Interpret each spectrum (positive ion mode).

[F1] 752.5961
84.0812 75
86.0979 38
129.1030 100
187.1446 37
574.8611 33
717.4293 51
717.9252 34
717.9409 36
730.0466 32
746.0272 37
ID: Unknown. The spectrum may be mixed. Retention 7.7 min. Collision energy 15.

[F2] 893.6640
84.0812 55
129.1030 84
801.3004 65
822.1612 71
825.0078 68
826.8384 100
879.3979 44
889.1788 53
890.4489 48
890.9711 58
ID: Reads as multiply charged ion. This ion alone may not settle the call. (p = 0.90) The spectrum may be mixed. Retention 7.7 min. Collision energy 15.

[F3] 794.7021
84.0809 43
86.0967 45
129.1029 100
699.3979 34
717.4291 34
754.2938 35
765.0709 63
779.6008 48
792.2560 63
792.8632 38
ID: Unknown. The spectrum may be mixed. Retention 7.7 min. Collision energy 15.

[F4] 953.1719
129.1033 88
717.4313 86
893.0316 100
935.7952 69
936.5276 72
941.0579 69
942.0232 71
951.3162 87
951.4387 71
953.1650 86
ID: Reads as multiply charged ion. This ion alone may not settle the call. (p = 0.90) The spectrum may be mixed. Retention 7.7 min. Collision energy 15.

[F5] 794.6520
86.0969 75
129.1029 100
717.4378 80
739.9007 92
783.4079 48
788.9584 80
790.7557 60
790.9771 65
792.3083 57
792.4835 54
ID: Unknown. The spectrum may be mixed. Retention 7.7 min. Collision energy 15.

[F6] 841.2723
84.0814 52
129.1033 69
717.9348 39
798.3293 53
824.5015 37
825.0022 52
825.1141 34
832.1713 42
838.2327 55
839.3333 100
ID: Unassigned. The spectrum may be mixed. Retention 7.7 min. Collision energy 15.

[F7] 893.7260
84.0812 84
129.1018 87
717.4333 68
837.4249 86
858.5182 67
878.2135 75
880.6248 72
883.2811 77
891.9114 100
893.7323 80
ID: Reads as multiply charged ion. This ion alone may not settle the call. (p = 0.90) The spectrum may be mixed. Retention 7.7 min. Collision energy 15.

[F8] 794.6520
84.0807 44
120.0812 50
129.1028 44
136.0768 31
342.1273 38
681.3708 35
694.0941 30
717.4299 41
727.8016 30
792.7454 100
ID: Unassigned. The spectrum may be mixed. Retention 7.7 min. Collision energy 15.

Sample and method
Acquired on: Waters SYNAPT G2-S
